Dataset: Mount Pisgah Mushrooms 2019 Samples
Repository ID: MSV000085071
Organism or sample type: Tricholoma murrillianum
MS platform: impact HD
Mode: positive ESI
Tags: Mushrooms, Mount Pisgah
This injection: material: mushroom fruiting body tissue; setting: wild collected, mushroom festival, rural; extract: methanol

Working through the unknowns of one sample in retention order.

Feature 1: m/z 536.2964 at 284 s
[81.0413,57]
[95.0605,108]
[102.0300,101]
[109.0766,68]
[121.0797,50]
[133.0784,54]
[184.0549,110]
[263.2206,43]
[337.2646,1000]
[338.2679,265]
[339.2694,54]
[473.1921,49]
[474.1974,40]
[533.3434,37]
Low-mass fragments fit 109.0766 C6H9N2+, 95.0605 C5H7N2+.

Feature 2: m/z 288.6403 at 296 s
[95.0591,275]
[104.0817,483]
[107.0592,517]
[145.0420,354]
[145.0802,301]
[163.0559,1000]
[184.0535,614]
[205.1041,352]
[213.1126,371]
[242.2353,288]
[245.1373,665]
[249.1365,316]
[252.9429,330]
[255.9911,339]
Unassigned.

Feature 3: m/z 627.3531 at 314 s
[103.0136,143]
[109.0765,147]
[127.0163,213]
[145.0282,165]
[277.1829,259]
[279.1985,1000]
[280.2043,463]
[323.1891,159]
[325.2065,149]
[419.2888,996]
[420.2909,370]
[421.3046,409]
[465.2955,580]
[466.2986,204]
Low-mass fragments fit 109.0765 C6H9N2+.

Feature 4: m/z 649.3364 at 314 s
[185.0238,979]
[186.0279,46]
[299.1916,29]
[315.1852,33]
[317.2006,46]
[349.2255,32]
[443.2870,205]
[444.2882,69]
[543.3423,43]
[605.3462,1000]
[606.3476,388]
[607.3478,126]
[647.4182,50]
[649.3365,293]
Tentative composition C36H50NaO9+.
Fragment ions: 649.3365: C36H50NaO9+ precursor; 605.3462: C35H50NaO7+ loss of CO2; 543.3423: C34H48NaO4+

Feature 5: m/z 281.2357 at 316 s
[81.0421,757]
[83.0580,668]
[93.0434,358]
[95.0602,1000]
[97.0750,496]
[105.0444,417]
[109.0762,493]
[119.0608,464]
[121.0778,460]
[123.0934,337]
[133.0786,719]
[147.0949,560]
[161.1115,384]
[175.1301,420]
Low-mass fragments fit 109.0762 C6H9N2+.

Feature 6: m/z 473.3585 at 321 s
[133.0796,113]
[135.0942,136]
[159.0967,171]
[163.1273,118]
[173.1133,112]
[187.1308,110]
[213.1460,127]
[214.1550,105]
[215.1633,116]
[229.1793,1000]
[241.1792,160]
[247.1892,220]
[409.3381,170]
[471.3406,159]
Unassigned.

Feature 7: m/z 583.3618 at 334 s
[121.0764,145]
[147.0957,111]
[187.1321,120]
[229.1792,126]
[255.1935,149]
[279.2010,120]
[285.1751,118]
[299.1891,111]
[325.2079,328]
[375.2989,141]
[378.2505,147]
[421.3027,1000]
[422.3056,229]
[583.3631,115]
Low-mass fragments fit 121.0764 C7H9N2+.

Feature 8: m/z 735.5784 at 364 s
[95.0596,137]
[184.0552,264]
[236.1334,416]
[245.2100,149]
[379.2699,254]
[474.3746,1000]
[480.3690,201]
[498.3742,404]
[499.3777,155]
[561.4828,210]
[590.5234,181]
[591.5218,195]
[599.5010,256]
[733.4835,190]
Low-mass fragments fit 95.0596 C5H7N2+.

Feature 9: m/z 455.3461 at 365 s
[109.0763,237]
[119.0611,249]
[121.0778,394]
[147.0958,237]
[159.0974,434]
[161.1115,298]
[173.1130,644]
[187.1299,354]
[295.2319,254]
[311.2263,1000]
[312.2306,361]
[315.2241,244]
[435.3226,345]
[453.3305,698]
Low-mass fragments fit 109.0763 C6H9N2+.

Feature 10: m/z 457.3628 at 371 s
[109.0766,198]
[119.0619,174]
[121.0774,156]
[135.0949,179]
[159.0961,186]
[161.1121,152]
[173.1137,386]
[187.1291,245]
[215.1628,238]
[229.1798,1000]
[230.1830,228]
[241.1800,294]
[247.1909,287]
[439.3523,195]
Precursor loses H2O to 439.3523. Low-mass fragments fit 109.0766 C6H9N2+.

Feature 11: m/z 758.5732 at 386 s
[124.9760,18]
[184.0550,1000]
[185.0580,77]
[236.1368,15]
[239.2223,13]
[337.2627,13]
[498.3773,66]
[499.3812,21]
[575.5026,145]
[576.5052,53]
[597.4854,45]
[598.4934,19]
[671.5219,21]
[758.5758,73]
Tentative composition C42H81NO8P+. A better scan would help confirm this. Much of the strong signal is not assigned to this ion.

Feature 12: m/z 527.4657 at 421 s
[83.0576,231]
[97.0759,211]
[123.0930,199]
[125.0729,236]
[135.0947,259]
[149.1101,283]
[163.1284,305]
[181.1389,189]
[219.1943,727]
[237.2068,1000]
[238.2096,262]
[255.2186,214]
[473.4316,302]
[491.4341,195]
Precursor loses 3 H2O to 473.4316. Low-mass fragments fit 97.0759 C5H9N2+.

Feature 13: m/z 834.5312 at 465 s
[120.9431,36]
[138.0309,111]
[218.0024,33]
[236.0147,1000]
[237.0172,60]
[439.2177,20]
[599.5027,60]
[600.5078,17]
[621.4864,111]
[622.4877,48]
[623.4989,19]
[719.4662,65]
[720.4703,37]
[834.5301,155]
Tentative composition C44H78NNaO10P+. This ion alone may not settle the call.

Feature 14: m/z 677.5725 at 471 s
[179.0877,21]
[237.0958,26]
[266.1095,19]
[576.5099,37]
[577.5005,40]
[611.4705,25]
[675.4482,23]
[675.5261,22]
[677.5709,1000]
Tentative composition C42H77O6+.

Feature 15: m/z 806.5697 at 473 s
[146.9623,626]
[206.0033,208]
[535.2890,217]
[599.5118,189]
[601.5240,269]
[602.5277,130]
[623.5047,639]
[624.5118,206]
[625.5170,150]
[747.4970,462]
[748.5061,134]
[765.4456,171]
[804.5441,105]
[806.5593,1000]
A weak lead: PC 38:6, C46H80NO8P, [M+H]+.
Fragment ions: 748.5061: C43H73O8P+•; 747.4970: C43H72O8P+ loss of C3H9N; 623.5047: C41H67O4+; 601.5240: C42H67NO+•

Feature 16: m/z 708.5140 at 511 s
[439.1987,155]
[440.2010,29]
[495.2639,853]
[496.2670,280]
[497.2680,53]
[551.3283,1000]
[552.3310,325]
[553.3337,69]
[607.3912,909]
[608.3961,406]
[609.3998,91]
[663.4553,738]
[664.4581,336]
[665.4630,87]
Precursor loses C2H7N to 663.4553. Formula candidates: C44H71NO4P+ 0.09.

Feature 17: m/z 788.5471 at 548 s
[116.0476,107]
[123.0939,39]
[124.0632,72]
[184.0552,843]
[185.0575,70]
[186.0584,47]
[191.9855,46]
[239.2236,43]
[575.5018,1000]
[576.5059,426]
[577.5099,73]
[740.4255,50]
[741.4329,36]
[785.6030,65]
Tentative composition C42H79NO10P+. Class: Glycerophospholipids. A better scan would help confirm this.
Fragment ions: 575.5018: C37H67O4+

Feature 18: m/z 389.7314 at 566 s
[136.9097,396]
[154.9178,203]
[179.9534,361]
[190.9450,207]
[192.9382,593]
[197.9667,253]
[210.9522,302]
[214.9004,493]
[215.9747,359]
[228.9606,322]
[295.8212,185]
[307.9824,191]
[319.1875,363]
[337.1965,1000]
Reads as inorganic or metal-containing ion.
